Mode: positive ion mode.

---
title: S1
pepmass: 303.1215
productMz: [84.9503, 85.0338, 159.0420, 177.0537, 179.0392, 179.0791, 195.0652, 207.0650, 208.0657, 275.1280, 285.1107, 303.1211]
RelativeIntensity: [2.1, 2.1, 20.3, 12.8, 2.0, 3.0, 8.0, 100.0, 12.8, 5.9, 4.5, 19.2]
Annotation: Tentatively mycophenolic acid, COc1c(C)c2c(c(O)c1CC=C(C)CCC(=O)O)C(=O)OC2 (C17H20O6, [M+H-H2O]+). Class: Isocoumarans. Observed at 4.5 min.
Fragment ions: 303.1211 C17H19O5+ precursor; 285.1107 C17H17O4+ loss of H2O; 275.1280 C16H19O4+ loss of CO; 207.0650 C11H11O4+ loss of C6H8O; 195.0652 C10H11O4+ loss of C7H8O; 177.0537 C10H9O3+ loss of C7H10O2; 159.0420 C10H7O2+ loss of C7H12O3
Chance of each structure for C17H20O6 [M+H-H2O]+: mycophenolic acid, COc1c(C)c2c(c(O)c1CC=C(C)CCC(=O)O)C(=O)OC2 68%; COc1c(C)c2c(c(O)c1CCC1(C)CCC(=O)O1)C(=O)OC2 5%; COc1c(C)c2c(c(O)c1CC=CCCCC(=O)O)C(=O)OC2 4%; COc1c(C)c2c(c(O)c1CC=CCC(C)C(=O)O)C(=O)OC2 4%; COc1c(C)c2c(c(O)c1CC=C(C)CCC(=O)O)C(=O)CO2 4%; not listed 15%

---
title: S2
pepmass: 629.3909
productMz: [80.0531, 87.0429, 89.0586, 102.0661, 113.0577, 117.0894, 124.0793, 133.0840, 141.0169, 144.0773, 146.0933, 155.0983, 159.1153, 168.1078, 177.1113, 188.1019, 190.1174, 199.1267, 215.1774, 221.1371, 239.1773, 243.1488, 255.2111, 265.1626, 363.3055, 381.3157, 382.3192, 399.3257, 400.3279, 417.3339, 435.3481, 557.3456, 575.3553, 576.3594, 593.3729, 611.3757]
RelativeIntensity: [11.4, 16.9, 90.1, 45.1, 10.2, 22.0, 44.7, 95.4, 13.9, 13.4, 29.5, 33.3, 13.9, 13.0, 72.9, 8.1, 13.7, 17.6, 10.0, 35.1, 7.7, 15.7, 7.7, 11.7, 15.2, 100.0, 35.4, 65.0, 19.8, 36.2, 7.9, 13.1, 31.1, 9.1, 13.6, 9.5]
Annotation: Likely formula C33H56O11 ([M+H]+, ion C33H57O11+). Class: Steroids and steroid derivatives. Observed at 4.5 min.
Fragment ions: 611.3757 C33H55O10+ loss of H2O; 575.3553 C33H51O8+ loss of 3 H2O; 557.3456 C33H49O7+ loss of H8O4; 417.3339 C27H45O3+; 399.3257 C27H43O2+; 363.3055 C20H43O5+; 265.1626 C12H25O6+; 255.2111 C19H27+; 239.1773 C18H23+; 221.1371 C10H21O5+; 215.1774 C16H23+; 177.1113 C8H17O4+; 159.1153 C12H15+; 141.0169 C6H5O4+; 133.0840 C6H13O3+; 117.0894 C6H13O2+; 113.0577 C6H9O2+; 89.0586 C4H9O2+; 87.0429 C4H7O2+
Chance of each structure for C33H56O11 [M+H]+: CC(CC(CC(C)(C)O)OC1OC(C(=O)O)C(O)C(O)C1O)C1CCC2C3C(O)CC4CC(O)CCC4(C)C3CC(O)C12C 10%; not listed 90%

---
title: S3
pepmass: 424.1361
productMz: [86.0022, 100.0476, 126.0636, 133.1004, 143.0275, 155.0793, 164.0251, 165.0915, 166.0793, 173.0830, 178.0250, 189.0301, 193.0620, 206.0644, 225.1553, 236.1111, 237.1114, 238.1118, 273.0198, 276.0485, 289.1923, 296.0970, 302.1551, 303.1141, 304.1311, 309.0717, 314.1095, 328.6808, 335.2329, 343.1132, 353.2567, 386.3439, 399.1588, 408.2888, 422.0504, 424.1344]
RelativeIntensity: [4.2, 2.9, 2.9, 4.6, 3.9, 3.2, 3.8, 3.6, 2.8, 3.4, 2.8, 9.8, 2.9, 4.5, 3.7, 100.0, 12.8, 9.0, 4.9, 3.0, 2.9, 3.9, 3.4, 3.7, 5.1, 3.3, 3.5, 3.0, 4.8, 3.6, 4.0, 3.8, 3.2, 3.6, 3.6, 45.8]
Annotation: Candidate ion formulas, none certain: C15H26N3O9S+ 0.10. Observed at 4.5 min.

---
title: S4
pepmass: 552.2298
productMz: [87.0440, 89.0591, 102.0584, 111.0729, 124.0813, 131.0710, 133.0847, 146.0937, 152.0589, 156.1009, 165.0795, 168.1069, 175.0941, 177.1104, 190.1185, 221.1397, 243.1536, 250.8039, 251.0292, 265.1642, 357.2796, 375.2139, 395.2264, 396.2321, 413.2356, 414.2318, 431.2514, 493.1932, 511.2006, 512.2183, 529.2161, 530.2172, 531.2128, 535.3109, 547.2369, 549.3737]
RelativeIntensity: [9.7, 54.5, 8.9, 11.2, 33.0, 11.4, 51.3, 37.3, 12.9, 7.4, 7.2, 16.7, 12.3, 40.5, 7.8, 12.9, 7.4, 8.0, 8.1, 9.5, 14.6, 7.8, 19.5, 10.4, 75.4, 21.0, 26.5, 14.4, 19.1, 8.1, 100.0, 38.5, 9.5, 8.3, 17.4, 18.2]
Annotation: Fragments with one fitting formula: 89.0591 C4H9O2+, 87.0440 C4H7O2+. Possible markers: 89.0591 (polyethylene glycol unit). Observed at 4.5 min.

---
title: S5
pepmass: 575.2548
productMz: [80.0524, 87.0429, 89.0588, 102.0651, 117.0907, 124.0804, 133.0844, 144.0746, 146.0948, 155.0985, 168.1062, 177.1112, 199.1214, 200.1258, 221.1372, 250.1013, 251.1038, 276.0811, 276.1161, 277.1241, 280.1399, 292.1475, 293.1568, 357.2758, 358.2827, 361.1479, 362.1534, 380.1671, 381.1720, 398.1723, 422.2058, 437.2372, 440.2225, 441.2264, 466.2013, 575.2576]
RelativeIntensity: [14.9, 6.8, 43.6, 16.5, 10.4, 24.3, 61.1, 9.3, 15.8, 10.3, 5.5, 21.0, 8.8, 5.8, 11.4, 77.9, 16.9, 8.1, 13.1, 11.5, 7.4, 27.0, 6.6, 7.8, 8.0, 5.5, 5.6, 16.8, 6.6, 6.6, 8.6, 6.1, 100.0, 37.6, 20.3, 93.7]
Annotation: Fragments with one fitting formula: 89.0588 C4H9O2+, 87.0429 C4H7O2+. Possible markers: 89.0588 (polyethylene glycol unit). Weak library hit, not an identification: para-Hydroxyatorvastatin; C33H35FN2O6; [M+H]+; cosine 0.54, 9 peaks. Observed at 4.6 min.

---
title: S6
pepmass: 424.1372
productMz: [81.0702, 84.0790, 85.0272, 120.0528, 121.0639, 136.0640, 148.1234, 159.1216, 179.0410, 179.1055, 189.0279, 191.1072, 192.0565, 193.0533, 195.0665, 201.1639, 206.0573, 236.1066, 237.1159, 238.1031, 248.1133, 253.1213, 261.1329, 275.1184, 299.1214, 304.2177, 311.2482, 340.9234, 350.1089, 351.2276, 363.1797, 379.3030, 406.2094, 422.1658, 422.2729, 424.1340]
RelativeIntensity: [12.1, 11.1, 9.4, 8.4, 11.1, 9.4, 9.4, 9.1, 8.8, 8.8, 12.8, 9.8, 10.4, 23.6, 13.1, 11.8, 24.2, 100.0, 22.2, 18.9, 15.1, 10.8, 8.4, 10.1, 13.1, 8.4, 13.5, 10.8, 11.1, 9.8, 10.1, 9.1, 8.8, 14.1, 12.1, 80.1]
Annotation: Fragments with one fitting formula: 159.1216 C6H15N4O+, 84.0790 C5H10N+, 81.0702 C6H9+. Candidate ion formulas, none certain: C15H26N3O9S+ 0.10. Observed at 4.6 min.

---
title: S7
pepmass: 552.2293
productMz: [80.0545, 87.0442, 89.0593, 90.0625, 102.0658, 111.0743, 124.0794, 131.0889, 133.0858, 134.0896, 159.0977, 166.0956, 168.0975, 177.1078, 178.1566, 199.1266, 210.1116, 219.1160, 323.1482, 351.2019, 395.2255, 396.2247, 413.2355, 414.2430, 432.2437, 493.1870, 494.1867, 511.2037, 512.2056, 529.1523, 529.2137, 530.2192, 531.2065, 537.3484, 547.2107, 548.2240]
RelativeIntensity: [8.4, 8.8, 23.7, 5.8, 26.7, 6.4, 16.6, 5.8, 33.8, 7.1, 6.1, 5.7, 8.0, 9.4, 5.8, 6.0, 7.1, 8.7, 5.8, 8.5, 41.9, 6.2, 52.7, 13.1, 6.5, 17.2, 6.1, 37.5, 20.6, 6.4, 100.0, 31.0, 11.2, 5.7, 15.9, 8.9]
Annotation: Fragments with one fitting formula: 89.0593 C4H9O2+, 87.0442 C4H7O2+. Possible markers: 89.0593 (polyethylene glycol unit). Observed at 4.6 min.

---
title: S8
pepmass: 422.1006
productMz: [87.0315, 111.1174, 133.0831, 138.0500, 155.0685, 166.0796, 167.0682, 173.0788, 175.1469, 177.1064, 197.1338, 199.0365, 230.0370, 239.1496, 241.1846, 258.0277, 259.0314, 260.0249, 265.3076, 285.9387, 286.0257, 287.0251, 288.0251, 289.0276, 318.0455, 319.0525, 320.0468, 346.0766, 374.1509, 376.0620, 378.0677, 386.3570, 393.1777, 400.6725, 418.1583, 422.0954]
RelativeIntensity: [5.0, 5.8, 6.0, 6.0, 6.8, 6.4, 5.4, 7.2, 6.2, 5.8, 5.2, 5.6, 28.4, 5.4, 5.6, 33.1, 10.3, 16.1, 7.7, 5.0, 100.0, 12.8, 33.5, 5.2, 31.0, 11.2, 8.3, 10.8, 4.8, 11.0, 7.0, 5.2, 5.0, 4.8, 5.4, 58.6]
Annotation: [M+H]+ of C20H20ClNO7, probably O-Des[2-aminoethyl]-O-carboxymethyl dehydroamlodipine, CCOC(=O)c1c(COCC(=O)O)nc(C)c(C(=O)OC)c1-c1ccccc1Cl. Class: Benzene and substituted derivatives. Observed at 4.6 min.
Fragment ions: 422.0954 C20H21ClNO7+ precursor; 378.0677 C18H17ClNO6+ loss of C2H4O; 320.0468 C19H11ClNO2+ loss of CH10O5; 319.0525 C13H16ClO7+ loss of C7H5N; 288.0251 C11H11ClNO6+ loss of C9H10O; 286.0257 C15H9ClNO3+ loss of C5H12O4; 258.0277 C14H9ClNO2+ loss of C6H12O5; 230.0370 C13H9ClNO+ loss of C7H12O6; 173.0788 C8H13O4+; 167.0682 C9H11O3+; 155.0685 C8H11O3+; 111.1174 C8H15+
Chance of each structure for C20H20ClNO7 [M+H]+: O-Des[2-aminoethyl]-O-carboxymethyl dehydroamlodipine, CCOC(=O)c1c(COCC(=O)O)nc(C)c(C(=O)OC)c1-c1ccccc1Cl 83%; not listed 17%

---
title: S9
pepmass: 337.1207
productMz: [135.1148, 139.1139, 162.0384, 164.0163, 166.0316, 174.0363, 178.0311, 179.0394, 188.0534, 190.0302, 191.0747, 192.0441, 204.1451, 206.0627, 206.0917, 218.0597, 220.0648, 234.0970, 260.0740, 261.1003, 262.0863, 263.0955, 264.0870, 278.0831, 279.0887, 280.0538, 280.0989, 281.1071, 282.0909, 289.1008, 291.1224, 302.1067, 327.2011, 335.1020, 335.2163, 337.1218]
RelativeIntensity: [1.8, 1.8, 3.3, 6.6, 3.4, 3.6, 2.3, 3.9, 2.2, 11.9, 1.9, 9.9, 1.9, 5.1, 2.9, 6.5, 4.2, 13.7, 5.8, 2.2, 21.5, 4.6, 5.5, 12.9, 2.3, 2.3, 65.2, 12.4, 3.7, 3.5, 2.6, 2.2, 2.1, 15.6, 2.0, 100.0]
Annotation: Losses from the precursor: C2H5NO2 to 262.0863. Candidate ion formulas, none certain: C16H21N2O4S+ 0.56. Top candidate: [M+H]+ of C16H20N2O4S. Assuming C16H21N2O4S+: peaks explained: 289.1008 C15H17N2O2S+, 280.0989 C14H18NO3S+, 278.0831 C14H16NO3S+, 262.0863 C14H16NO2S+, 260.0740 C14H14NO2S+, 206.0627 C11H12NOS+, 190.0302 C10H8NOS+, 174.0363 C10H8NS+, 166.0316 C8H8NOS+, 164.0163 C8H6NOS+. Observed at 4.6 min.

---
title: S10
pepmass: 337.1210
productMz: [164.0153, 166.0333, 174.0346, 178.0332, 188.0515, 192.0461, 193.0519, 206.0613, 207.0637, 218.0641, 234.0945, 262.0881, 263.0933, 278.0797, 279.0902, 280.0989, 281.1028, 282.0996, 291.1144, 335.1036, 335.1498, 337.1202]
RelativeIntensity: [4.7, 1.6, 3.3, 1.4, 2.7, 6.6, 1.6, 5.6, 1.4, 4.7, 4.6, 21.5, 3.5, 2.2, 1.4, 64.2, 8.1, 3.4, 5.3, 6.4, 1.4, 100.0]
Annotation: Losses from the precursor: C2H5NO2 to 262.0881. Candidate ion formulas, none certain: C16H21N2O4S+ 0.88. Top candidate: [M+H]+ of C16H20N2O4S. Assuming C16H21N2O4S+: main product ions: 291.1144 C15H19N2O2S+, 280.0989 C14H18NO3S+, 262.0881 C14H16NO2S+, 234.0945 C13H16NOS+, 206.0613 C11H12NOS+, 192.0461 C10H10NOS+, 188.0515 C11H10NS+, 174.0346 C10H8NS+, 164.0153 C8H6NOS+. Observed at 4.6 min.

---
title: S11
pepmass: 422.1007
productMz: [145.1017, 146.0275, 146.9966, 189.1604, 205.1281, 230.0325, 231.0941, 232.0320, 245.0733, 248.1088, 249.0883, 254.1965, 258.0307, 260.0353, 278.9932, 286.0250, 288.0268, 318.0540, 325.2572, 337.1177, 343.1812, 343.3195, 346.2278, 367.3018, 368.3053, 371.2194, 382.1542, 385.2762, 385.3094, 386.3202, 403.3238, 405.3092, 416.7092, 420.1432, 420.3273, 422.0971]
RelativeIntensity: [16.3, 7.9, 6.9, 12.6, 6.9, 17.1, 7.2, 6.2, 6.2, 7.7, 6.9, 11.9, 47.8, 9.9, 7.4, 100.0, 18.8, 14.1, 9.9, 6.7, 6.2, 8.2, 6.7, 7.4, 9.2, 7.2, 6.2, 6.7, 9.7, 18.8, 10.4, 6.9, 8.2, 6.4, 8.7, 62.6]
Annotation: [M+H]+ of C20H20ClNO7, probably O-Des[2-aminoethyl]-O-carboxymethyl dehydroamlodipine, CCOC(=O)c1c(COCC(=O)O)nc(C)c(C(=O)OC)c1-c1ccccc1Cl. Class: Benzene and substituted derivatives. Observed at 4.6 min.
Fragment ions: 422.0971 C20H21ClNO7+ precursor; 286.0250 C15H9ClNO3+ loss of C5H12O4; 258.0307 C14H9ClNO2+ loss of C6H12O5
Chance of each structure for C20H20ClNO7 [M+H]+: O-Des[2-aminoethyl]-O-carboxymethyl dehydroamlodipine, CCOC(=O)c1c(COCC(=O)O)nc(C)c(C(=O)OC)c1-c1ccccc1Cl 85%; not listed 15%

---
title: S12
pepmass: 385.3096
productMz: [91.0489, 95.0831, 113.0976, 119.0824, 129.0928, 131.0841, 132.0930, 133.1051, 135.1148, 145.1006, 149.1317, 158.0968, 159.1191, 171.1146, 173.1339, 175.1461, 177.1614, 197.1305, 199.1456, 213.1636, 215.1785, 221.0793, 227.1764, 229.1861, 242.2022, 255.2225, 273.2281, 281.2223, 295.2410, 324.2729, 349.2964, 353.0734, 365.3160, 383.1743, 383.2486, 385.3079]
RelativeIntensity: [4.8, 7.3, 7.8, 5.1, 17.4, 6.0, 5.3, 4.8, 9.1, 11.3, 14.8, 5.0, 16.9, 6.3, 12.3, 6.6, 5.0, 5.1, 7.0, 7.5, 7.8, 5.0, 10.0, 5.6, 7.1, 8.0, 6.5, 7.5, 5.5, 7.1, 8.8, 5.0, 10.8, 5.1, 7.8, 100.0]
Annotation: Ion formula probably C26H41O2+. Observed at 4.7 min.

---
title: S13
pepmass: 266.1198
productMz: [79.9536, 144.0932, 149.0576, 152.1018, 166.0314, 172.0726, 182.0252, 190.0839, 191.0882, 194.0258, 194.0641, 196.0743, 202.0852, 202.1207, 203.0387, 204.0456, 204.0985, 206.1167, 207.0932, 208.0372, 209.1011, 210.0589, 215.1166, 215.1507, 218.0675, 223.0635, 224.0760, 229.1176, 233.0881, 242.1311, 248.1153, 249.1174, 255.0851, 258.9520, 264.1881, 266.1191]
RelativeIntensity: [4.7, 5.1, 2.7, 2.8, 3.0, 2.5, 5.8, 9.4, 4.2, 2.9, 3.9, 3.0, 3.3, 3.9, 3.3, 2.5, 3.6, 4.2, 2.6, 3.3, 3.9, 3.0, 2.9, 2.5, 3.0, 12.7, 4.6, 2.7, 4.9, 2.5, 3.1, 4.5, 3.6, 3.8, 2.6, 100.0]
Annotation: Candidate ion formulas, none certain: C14H20NO2S+ 0.38. Observed at 4.7 min.

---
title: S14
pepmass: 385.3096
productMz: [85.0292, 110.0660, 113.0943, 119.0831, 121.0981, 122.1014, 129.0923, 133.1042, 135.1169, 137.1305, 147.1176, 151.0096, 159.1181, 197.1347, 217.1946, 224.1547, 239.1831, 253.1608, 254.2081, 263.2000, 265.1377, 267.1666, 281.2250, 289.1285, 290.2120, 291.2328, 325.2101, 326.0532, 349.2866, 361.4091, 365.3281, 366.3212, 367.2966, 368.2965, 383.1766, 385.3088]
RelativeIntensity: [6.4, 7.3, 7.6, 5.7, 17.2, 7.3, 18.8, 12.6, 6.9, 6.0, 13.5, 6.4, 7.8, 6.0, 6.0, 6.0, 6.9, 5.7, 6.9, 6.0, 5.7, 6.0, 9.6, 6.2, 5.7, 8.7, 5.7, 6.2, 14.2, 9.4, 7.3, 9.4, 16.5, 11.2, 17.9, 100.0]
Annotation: Ion formula probably C26H41O2+. This scan alone may not settle the call. Observed at 4.7 min.

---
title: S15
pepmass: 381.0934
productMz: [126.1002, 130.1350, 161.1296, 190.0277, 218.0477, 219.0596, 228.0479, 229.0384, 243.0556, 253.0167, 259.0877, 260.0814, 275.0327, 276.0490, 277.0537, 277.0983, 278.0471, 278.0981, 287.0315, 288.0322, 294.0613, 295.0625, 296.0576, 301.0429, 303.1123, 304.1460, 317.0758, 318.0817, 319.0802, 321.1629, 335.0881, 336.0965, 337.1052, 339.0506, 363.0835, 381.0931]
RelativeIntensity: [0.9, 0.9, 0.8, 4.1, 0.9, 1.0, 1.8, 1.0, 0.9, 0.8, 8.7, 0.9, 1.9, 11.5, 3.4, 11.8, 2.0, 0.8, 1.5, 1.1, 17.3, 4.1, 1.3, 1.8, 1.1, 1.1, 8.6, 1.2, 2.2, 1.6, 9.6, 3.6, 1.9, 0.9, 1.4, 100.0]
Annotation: Losses from the precursor: CH2O2 to 335.0881, CH2O2 + H2O to 317.0758. Candidate ion formulas, none certain: C13H21N2O9S+ 0.16. Observed at 4.8 min.

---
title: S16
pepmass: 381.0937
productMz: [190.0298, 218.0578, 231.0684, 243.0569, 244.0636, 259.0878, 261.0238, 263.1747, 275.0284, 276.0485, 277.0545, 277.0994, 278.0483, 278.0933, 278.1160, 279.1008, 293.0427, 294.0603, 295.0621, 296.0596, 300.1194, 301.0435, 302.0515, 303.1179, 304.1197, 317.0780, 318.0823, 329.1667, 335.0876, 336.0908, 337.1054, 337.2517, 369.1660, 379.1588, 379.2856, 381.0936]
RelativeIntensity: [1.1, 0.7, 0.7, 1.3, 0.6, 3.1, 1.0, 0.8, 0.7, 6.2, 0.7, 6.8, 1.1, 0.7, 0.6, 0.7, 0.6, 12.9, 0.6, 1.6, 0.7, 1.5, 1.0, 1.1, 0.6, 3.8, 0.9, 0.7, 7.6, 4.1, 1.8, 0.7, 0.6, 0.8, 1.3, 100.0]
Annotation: Losses from the precursor: CH2O2 to 335.0876, CH2O2 + H2O to 317.0780. Candidate ion formulas, none certain: C13H21N2O9S+ 0.16. Observed at 4.8 min.

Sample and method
Species: Homo sapiens
MS platform: maXis
Study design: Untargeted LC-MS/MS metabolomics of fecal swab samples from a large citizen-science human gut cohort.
Material: feces
Extract: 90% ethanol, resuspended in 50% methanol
Clinical group: unhealthy (not otherwise specified)
Data set: AmericanGut3K dataset
MassIVE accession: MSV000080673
